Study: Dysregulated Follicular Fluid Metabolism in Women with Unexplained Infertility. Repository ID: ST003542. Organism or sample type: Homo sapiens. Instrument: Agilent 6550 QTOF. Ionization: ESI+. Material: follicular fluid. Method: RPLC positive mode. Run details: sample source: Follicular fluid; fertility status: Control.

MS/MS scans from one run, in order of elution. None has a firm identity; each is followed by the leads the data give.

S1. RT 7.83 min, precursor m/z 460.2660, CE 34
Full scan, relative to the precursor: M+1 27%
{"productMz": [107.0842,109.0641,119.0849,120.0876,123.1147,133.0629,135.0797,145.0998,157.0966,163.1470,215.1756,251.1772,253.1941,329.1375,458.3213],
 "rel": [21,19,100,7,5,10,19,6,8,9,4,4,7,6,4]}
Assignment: Best ion formula, uncertain: C26H38NO6+. A better scan would help confirm this. (p = 0.89).
Peaks:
- 329.1375 = C19H21O5+
- 253.1941 = C19H25+
- 251.1772 = C19H23+
- 163.1470 = C12H19+
- 145.0998 = C11H13+
- 135.0797 = C9H11O+
- 133.0629 = C9H9O+
- 119.0849 = C9H11+
- 109.0641 = C7H9O+
- 107.0842 = C8H11+

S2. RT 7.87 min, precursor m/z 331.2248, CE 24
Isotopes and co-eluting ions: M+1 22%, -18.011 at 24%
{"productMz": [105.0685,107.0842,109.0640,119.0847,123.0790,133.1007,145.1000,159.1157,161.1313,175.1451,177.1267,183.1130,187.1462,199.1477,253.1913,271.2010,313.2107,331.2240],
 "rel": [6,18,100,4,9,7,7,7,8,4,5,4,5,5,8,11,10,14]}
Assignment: Tentatively hydroxyprogesterone, CC(=O)C1(O)CCC2C3CCC4=CC(=O)CCC4(C)C3CCC21C (C21H30O3, [M+H]+). Likely class: Steroids and steroid derivatives. (p = 0.55).
Ranked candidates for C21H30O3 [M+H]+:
- 55% hydroxyprogesterone, CC(=O)C1(O)CCC2C3CCC4=CC(=O)CCC4(C)C3CCC21C
- 11% 16alpha-hydroxyprogesterone, CC(=O)C1C(O)CC2C3CCC4=CC(=O)CCC4(C)C3CCC21C
- 5% CC(=O)C1CCC2(O)C3CCC4=CC(=O)CCC4(C)C3CCC12C
- 5% CC(=O)C1(O)CC(C)C2C3CCC4=CC(=O)CCC4C3CCC21C
- 3% 15beta-Hydroxyprogesterone, CC(=O)C1CC(O)C2C3CCC4=CC(=O)CCC4(C)C3CCC12C
- 21% other
Peaks:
- 331.2240 = precursor
- 199.1477 = C15H19+
- 187.1462 = C14H19+
- 177.1267 = C12H17O+
- 161.1313 = C12H17+
- 159.1157 = C12H15+
- 145.1000 = C11H13+
- 133.1007 = C10H13+
- 123.0790 = C8H11O+
- 119.0847 = C9H11+
- 109.0640 = C7H9O+
- 107.0842 = C8H11+
- 105.0685 = C8H9+

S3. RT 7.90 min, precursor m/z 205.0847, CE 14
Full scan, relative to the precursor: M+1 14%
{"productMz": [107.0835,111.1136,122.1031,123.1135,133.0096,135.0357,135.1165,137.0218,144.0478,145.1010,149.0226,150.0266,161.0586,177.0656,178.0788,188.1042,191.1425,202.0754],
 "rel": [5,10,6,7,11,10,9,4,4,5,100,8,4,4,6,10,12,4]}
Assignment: Best ion formula, uncertain: C12H13O3+. (p = 0.87).
Peaks:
- 161.0586 = C10H9O2+ (loss of C2H4O)
- 149.0226 = C8H5O3+ (loss of C4H8)
- 137.0218 = C7H5O3+ (loss of C5H8)

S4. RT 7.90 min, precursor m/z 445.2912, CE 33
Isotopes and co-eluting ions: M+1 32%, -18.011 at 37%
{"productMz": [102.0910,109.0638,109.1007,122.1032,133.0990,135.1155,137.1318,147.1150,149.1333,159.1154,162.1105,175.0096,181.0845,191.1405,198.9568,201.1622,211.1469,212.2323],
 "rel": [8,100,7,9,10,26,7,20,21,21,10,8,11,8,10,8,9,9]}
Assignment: Best ion formula, uncertain: C27H41O5+. (p = 0.60).
Peaks:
- 211.1469 = C16H19+
- 201.1622 = C15H21+
- 181.0845 = C10H13O3+
- 159.1154 = C12H15+
- 147.1150 = C11H15+
- 137.1318 = C10H17+
- 135.1155 = C10H15+
- 109.1007 = C8H13+
- 109.0638 = C7H9O+

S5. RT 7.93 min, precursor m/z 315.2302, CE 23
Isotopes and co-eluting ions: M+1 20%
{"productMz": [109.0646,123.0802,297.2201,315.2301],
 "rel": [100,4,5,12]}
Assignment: Likely progesterone, CC(=O)C1CCC2C3CCC4=CC(=O)CCC4(C)C3CCC12C or a close isomer (C21H30O2, [M+H]+). (p = 0.83).
Ranked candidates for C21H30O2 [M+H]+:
- 29% progesterone, CC(=O)C1CCC2C3CCC4=CC(=O)CCC4(C)C3CCC12C
- 8% C=C1CCC(O)CC1=CC=C1CCCC2(C)C(C(C)=O)CCC12
- 7% CC(=O)C1CCC2C1CCC1(C)C2CCC2=CC(=O)CCC21C
- 4% CC(C)C12CCC3C(CCC4=CC(=O)CCC43C)C1CCC2=O
- 52% other
Peaks:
- 315.2301 = precursor
- 297.2201 = C21H29O+ (loss of H2O)
- 123.0802 = C8H11O+
- 109.0646 = C7H9O+

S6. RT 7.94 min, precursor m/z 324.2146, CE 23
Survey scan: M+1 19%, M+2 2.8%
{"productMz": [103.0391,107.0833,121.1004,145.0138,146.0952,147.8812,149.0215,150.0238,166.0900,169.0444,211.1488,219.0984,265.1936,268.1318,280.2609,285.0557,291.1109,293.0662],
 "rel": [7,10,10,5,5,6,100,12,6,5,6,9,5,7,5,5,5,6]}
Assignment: Tentatively Dipentyl phthalate, CCCCCOC(=O)c1ccccc1C(=O)OCCCCC or a related isomer (C18H26O4, [M+NH4]+). Likely class: Benzene and substituted derivatives. (p = 0.55).
Ranked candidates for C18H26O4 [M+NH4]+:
- 34% Dipentyl phthalate, CCCCCOC(=O)c1ccccc1C(=O)OCCCCC
- 3% Diisopentyl phthalate, CC(C)CCOC(=O)c1ccccc1C(=O)OCCC(C)C
- 63% other
Peaks:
- 149.0215 = C8H5O3+
- 121.1004 = C9H13+
- 103.0391 = C4H7O3+

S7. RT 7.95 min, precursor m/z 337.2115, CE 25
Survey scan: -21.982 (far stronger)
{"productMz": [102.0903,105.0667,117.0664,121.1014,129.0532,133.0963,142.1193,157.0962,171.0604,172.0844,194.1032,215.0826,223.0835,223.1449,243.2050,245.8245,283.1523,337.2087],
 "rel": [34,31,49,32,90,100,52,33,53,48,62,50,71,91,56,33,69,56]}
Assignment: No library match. No confident formula. Fragments with one fitting formula: 157.0962 C7H13N2O2+, 133.0963 C5H13N2O2+.

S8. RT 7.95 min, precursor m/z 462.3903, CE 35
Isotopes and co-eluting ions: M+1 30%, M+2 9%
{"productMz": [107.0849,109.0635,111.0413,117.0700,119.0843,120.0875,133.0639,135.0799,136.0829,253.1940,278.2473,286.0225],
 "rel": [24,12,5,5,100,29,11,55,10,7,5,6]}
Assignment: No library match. Candidate ion formulas, none certain: C29H52NO3+, score 0.78. The first would be C29H51NO3 as [M+H]+. Under C29H52NO3+: main product ions: 278.2473 C18H32NO+, 253.1940 C19H25+, 135.0799 C9H11O+, 133.0639 C9H9O+, 119.0843 C9H11+, 117.0700 C9H9+, 109.0635 C7H9O+, 107.0849 C8H11+.

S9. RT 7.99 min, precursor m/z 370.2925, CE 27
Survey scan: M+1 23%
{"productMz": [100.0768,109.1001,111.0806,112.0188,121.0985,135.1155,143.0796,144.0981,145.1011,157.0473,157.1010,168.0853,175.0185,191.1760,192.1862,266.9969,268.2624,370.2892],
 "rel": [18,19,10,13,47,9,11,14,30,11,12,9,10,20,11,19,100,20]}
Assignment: Best ion formula, uncertain: C21H40NO4+. (p = 0.83).
Peaks:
- 370.2892 = precursor
- 268.2624 = C17H34NO+
- 157.1010 = C12H13+
- 145.1011 = C11H13+
- 135.1155 = C10H15+
- 111.0806 = C7H11O+
- 109.1001 = C8H13+

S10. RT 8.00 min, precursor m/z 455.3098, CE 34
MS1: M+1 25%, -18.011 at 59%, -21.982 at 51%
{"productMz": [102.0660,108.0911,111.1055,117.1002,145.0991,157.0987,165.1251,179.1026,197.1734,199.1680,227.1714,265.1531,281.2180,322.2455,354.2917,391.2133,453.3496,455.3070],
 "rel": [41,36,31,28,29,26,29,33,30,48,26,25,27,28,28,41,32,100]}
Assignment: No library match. No confident formula.

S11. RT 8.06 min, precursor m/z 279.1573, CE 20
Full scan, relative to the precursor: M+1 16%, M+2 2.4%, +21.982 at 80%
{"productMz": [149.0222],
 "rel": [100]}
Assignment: C16H23O4+; most likely C16H22O4 as [M+H]+. No structure assigned. (p = 0.90).
Ranked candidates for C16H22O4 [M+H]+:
- 30% Dibutyl phthalate, CCCCOC(=O)c1ccccc1C(=O)OCCCC
- 8% Diisobutyl phthalate, CC(C)COC(=O)c1ccccc1C(=O)OCC(C)C
- 5% MEHP, CCCCC(CC)COC(=O)c1ccccc1C(=O)O
- 5% Octyl hydrogen phthalate, CCCCCCCCOC(=O)c1ccccc1C(=O)O
- 52% other
Peaks:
- 149.0222 = C8H5O3+

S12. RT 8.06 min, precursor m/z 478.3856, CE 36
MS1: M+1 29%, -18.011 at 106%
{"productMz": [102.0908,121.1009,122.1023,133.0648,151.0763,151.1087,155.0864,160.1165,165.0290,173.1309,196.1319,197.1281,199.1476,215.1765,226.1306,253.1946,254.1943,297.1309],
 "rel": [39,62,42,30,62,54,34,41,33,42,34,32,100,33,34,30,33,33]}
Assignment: Best ion formula, uncertain: C29H52NO4+. Much of the strong signal is not assigned to this ion.

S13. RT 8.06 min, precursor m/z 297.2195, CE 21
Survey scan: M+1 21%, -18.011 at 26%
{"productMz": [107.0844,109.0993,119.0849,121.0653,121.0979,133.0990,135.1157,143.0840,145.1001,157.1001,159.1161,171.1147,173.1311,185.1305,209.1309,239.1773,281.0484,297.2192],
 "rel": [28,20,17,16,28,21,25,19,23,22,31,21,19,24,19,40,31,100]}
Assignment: Best ion formula, uncertain: C21H29O+. (p = 0.74).
Peaks:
- 297.2192 = precursor
- 239.1773 = C18H23+ (loss of C3H6O)
- 209.1309 = C16H17+ (loss of C5H12O)
- 185.1305 = C14H17+
- 173.1311 = C13H17+
- 171.1147 = C13H15+
- 159.1161 = C12H15+
- 157.1001 = C12H13+
- 145.1001 = C11H13+
- 143.0840 = C11H11+
- 135.1157 = C10H15+
- 119.0849 = C9H11+
- 107.0844 = C8H11+

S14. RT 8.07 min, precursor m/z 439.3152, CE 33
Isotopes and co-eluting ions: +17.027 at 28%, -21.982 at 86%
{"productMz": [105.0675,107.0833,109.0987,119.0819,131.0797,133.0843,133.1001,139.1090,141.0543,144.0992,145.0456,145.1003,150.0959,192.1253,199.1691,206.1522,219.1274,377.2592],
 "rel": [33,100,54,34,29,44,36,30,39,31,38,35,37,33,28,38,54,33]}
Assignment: Best ion formula, uncertain: C27H44NaO3+.

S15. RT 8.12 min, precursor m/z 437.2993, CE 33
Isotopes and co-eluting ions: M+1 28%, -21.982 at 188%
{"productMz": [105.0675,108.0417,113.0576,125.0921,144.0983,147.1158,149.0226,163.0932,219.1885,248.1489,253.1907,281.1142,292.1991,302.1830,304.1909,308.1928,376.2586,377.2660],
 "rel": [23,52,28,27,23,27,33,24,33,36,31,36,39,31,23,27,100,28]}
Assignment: The ion is C27H42NaO3+. Another ion of the same compound would help confirm this.

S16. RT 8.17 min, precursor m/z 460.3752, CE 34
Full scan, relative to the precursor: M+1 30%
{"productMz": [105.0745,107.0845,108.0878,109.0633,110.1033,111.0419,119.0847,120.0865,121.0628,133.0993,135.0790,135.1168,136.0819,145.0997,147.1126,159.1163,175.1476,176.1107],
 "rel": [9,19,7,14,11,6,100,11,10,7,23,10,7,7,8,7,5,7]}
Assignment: Best ion formula, uncertain: C29H50NO3+. (p = 0.64).
Peaks:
- 175.1476 = C13H19+
- 159.1163 = C12H15+
- 145.0997 = C11H13+
- 135.1168 = C10H15+
- 135.0790 = C9H11O+
- 133.0993 = C10H13+
- 119.0847 = C9H11+
- 109.0633 = C7H9O+
- 107.0845 = C8H11+

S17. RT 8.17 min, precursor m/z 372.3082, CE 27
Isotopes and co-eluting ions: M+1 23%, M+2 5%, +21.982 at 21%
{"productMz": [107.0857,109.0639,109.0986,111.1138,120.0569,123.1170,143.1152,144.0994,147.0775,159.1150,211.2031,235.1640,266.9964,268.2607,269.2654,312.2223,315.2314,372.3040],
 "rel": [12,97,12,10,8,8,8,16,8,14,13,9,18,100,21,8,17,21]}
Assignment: Best ion formula, uncertain: C21H42NO4+. (p = 0.87).
Peaks:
- 372.3040 = precursor
- 268.2607 = C17H34NO+
- 211.2031 = C14H27O+
- 159.1150 = C12H15+
- 123.1170 = C9H15+
- 109.0639 = C7H9O+
- 107.0857 = C8H11+

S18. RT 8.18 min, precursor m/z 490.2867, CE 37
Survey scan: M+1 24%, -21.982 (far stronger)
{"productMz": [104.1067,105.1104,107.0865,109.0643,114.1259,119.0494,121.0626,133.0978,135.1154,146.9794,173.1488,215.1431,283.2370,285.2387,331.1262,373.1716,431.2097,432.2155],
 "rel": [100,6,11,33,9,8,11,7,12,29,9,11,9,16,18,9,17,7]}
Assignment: Probably LPC 14:0, C22H46NO7P, as [M+Na]+. (p = 0.77).
Peaks:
- 373.1716 = C16H31NaO6P+
- 331.1262 = C13H25NaO6P+
- 135.1154 = C10H15+
- 109.0643 = C7H9O+
- 104.1067 = C5H14NO+

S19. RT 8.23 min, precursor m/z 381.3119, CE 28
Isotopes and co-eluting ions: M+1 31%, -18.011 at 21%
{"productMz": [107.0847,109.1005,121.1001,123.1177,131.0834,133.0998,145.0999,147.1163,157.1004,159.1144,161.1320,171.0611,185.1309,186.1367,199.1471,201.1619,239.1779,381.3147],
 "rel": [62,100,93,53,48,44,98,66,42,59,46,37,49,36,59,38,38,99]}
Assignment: Best ion formula, uncertain: C27H41O+. (p = 0.60).
Peaks:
- 381.3147 = precursor
- 239.1779 = C18H23+
- 201.1619 = C15H21+
- 199.1471 = C15H19+
- 185.1309 = C14H17+
- 161.1320 = C12H17+
- 157.1004 = C12H13+
- 147.1163 = C11H15+
- 145.0999 = C11H13+
- 133.0998 = C10H13+
- 121.1001 = C9H13+
- 109.1005 = C8H13+
- 107.0847 = C8H11+

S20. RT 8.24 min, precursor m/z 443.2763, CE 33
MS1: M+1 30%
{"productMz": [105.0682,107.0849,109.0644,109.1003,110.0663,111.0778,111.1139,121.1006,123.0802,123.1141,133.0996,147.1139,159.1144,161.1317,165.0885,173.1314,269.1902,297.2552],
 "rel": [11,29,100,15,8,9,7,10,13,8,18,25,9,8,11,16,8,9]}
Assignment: Best ion formula, uncertain: C27H39O5+. (p = 0.60).
Peaks:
- 297.2552 = C22H33+
- 173.1314 = C13H17+
- 161.1317 = C12H17+
- 133.0996 = C10H13+
- 123.0802 = C8H11O+
- 121.1006 = C9H13+
- 109.1003 = C8H13+
- 109.0644 = C7H9O+
- 107.0849 = C8H11+
- 105.0682 = C8H9+

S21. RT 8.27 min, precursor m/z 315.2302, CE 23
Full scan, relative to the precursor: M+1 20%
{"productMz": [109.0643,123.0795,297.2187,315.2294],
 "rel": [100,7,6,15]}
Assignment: Likely progesterone, CC(=O)C1CCC2C3CCC4=CC(=O)CCC4(C)C3CCC12C or a close isomer (C21H30O2, [M+H]+). (p = 0.83).
Ranked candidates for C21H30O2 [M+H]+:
- 29% progesterone, CC(=O)C1CCC2C3CCC4=CC(=O)CCC4(C)C3CCC12C
- 8% C=C1CCC(O)CC1=CC=C1CCCC2(C)C(C(C)=O)CCC12
- 7% CC(=O)C1CCC2C1CCC1(C)C2CCC2=CC(=O)CCC21C
- 4% CC(C)C12CCC3C(CCC4=CC(=O)CCC43C)C1CCC2=O
- 52% other
Peaks:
- 315.2294 = precursor
- 297.2187 = C21H29O+ (loss of H2O)
- 123.0795 = C8H11O+
- 109.0643 = C7H9O+

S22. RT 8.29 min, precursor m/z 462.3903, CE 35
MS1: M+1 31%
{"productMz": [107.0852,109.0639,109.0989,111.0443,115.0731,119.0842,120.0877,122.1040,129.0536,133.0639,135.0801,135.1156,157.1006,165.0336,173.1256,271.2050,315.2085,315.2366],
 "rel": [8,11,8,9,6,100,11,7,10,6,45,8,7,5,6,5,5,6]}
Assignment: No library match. Candidate ion formulas, none certain: C29H52NO3+, score 0.81. The first would be C29H51NO3 as [M+H]+. Under C29H52NO3+: fragments: 157.1006 C12H13+, 135.1156 C10H15+, 135.0801 C9H11O+, 133.0639 C9H9O+, 129.0536 C6H9O3+, 119.0842 C9H11+, 111.0443 C6H7O2+, 109.0639 C7H9O+, 107.0852 C8H11+.

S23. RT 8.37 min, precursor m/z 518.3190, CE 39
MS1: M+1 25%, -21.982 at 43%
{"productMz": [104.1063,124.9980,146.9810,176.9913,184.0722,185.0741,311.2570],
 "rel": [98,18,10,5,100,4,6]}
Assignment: C26H49NO7P+; most likely C26H48NO7P as [M+H]+. No structure assigned. (p = 0.87).
Peaks:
- 311.2570 = C19H35O3+
- 184.0722 = C5H15NO4P+
- 124.9980 = C2H6O4P+
- 104.1063 = C5H14NO+

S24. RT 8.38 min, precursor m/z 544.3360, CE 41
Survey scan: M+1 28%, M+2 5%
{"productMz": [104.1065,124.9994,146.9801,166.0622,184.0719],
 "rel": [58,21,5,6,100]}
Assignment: Probably LPC 20:4, C28H50NO7P, as [M+H]+. (p = 0.89).
Peaks:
- 184.0719 = C5H15NO4P+
- 166.0622 = C5H13NO3P+
- 124.9994 = C2H6O4P+
- 104.1065 = C5H14NO+

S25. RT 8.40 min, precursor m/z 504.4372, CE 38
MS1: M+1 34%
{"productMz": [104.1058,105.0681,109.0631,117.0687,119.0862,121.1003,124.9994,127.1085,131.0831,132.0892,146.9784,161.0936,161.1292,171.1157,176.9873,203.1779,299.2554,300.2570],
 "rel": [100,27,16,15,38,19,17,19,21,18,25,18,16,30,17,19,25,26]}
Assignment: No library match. No confident formula. Fragments with one fitting formula: 171.1157 C13H15+, 121.1003 C9H13+, 117.0687 C9H9+, 104.1058 C5H14NO+. Commonly read as 104.1058 (choline), though other structures fit.
